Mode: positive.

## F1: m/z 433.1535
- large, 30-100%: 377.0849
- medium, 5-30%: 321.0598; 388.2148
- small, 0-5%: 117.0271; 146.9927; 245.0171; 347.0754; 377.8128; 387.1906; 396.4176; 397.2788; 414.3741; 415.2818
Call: Ranked ion formulas (unconfirmed): C22H25O9+, score 0.12. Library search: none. Elutes at 4.4 min.

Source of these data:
Sample origin: Homo sapiens
Mass spectrometer: LTQ Velos ETD
Method: lipidomics LC-MS/MS positive mode
Clinical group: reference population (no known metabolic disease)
Material: cerebrospinal fluid
Data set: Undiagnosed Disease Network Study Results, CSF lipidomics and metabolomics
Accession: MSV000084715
